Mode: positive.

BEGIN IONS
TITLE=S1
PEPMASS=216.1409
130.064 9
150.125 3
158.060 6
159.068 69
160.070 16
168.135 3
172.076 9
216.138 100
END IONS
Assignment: Tentatively Pseudane V, CCCCCc1cc(=O)c2ccccc2[nH]1 (C14H17NO, [M+H]+). Likely class: Quinolines and derivatives. Estimated probability 0.54. Observed at 200 s.
Possible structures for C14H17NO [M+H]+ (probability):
Pseudane V, CCCCCc1cc(=O)c2ccccc2[nH]1 0.54
2-isopentylquinoline-4-one, CC(C)CCc1cc(=O)c2ccccc2[nH]1 0.10
something else 0.36
Peak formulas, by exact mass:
130.064 C9H8N+
158.060 C10H8NO+
172.076 C11H10NO+
216.138 C14H18NO+ precursor

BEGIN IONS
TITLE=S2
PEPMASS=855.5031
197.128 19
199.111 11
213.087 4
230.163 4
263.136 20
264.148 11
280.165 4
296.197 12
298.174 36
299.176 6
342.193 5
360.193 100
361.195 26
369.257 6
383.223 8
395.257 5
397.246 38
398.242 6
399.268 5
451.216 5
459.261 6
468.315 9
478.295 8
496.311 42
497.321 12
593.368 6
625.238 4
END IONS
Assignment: [M+H]+ of C43H66N8O10; a weak lead is CC(C)C(NC(=O)C(NC(=O)C1CCCN1C(=O)C(N)C(C)O)C(C)C)C(=O)NC(C(=O)N1CCCC1C(=O)N1CCCC1C(=O)NC(Cc1ccccc1)C(=O)O)C(C)C or something close to it. Likely class: Polypeptides. Estimated probability 0.57. Observed at 181 s.
Possible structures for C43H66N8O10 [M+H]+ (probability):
CC(C)C(NC(=O)C(NC(=O)C1CCCN1C(=O)C(N)C(C)O)C(C)C)C(=O)NC(C(=O)N1CCCC1C(=O)N1CCCC1C(=O)NC(Cc1ccccc1)C(=O)O)C(C)C 0.57
something else 0.43
Peak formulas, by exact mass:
199.111 C14H15O+
280.165 C14H22N3O3+

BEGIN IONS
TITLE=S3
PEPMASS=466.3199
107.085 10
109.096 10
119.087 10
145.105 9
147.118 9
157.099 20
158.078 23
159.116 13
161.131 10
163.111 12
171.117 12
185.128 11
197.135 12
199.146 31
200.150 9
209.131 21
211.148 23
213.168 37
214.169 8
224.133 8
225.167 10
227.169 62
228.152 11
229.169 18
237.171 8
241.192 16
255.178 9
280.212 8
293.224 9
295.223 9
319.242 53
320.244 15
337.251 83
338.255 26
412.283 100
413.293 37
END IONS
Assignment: Tentatively glycocholic acid, CC(CCC(=O)NCC(=O)O)C1CCC2C3C(O)CC4CC(O)CCC4(C)C3CC(O)C12C (C26H43NO6, [M+H]+). Likely class: Steroids and steroid derivatives. Estimated probability 0.54. Observed at 220 s.
Possible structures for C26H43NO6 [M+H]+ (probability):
glycocholic acid, CC(CCC(=O)NCC(=O)O)C1CCC2C3C(O)CC4CC(O)CCC4(C)C3CC(O)C12C 0.54
CC(CCC(=O)NCC(=O)O)C1CCC2C3(O)CCC4CC(O)CCC4(C)C3CC(O)C12C 0.06
something else 0.40
Peak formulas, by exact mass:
107.085 C8H11+
119.087 C9H11+
147.118 C11H15+
159.116 C12H15+
161.131 C12H17+
163.111 C11H15O+
171.117 C13H15+
197.135 C15H17+
199.146 C15H19+
209.131 C16H17+
211.148 C16H19+
237.171 C11H25O5+
241.192 C18H25+
280.212 C13H30NO5+
319.242 C24H31+
337.251 C24H33O+
412.283 C26H38NO3+

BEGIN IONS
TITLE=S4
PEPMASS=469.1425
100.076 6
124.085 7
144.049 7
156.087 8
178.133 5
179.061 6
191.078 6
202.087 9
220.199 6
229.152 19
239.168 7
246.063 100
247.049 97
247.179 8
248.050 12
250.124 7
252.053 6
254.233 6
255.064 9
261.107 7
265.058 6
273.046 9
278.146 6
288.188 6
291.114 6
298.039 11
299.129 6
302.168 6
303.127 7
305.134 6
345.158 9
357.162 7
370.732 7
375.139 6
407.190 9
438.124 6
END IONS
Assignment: Tentatively phenazine-1-carboxamide, NC(=O)c1cccc2nc3ccccc3nc12 (C13H9N3O, [2M+Na]+). Another ion of the same compound would help confirm this. Estimated probability 0.61. Observed at 193 s.
Peak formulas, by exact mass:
179.061 C12H7N2+
202.087 C12H12NO2+
246.063 C13H9N3NaO+
303.127 C18H15N4O+
375.139 C23H15N6+

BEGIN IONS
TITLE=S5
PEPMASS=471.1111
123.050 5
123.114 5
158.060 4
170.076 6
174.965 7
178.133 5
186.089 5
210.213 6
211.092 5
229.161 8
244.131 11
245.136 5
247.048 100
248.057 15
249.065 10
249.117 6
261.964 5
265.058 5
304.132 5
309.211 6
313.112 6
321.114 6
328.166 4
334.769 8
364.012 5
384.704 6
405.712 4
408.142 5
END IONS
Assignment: Tentative composition C26H16N4NaO4+. This scan alone may not settle the call. Estimated probability 0.89. Observed at 216 s.
Peak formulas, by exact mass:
158.060 C10H8NO+

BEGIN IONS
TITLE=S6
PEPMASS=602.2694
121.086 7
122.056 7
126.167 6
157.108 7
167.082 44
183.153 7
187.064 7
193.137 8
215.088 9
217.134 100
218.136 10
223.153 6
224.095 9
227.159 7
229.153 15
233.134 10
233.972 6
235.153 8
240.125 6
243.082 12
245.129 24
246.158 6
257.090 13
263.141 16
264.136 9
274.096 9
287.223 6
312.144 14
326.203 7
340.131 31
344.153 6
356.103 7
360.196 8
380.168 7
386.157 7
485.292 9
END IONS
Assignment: Ion C29H40N5O7S+, likely [M+H]+ of C29H39N5O7S; structure open. This scan alone may not settle the call. Estimated probability 0.93. Observed at 185 s.
Possible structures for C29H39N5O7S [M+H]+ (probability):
CSCCC(NC(=O)C1CCC(=O)N1)C(=O)N1CCCC1C(=O)NC(Cc1ccccc1)C(=O)N1CCCC1C(=O)O (in silico) 0.20
something else 0.80
Peak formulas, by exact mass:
121.086 C5H13O3+
157.108 C6H13N4O+
167.082 C8H11N2O2+
187.064 C6H11N4OS+
193.137 C8H21N2OS+
217.134 C13H17N2O+
227.159 C12H23N2S+
229.153 C11H21N2O3+
233.972 C6H4NO7S+

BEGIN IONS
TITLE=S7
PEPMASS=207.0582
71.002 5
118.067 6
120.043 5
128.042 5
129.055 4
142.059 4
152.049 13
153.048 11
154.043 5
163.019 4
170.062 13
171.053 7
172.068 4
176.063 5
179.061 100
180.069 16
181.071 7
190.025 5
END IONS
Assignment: [M+H-H2O]+ of C13H8N2O2; a weak lead is phenazine-1-carboxylic acid, O=C(O)c1cccc2nc3ccccc3nc12 or something close to it. This scan alone may not settle the call. Estimated probability 0.52. Observed at 212 s.
Possible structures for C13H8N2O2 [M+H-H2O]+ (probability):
phenazine-1-carboxylic acid, O=C(O)c1cccc2nc3ccccc3nc12 0.42
phenazin-1-yl formate, O=COc1cccc2nc3ccccc3nc12 0.06
something else 0.52
Peak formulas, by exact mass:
152.049 C11H6N+
179.061 C12H7N2+

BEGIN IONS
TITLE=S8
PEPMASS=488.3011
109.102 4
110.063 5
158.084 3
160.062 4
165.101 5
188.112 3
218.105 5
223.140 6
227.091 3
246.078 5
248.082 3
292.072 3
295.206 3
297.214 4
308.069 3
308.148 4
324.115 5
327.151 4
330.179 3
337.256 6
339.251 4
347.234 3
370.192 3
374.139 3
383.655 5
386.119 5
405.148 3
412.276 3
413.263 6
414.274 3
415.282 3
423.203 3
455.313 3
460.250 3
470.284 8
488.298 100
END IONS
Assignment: Tentative composition C26H43NNaO6+. This scan alone may not settle the call. Estimated probability 0.71. Observed at 222 s.
Peak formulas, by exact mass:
109.102 C8H13+
160.062 C6H10NO4+
218.105 C9H16NO5+
246.078 C13H12NO4+
295.206 C19H28NaO+
413.263 C24H38NaO4+
470.284 C26H41NNaO5+
488.298 C26H43NNaO6+ precursor

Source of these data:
Species: Pseudomonas aeruginosa
Instrument: microTOF LC
Extract: ethyl acetate/methanol
Genotype: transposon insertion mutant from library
Strain: PA14
Dataset: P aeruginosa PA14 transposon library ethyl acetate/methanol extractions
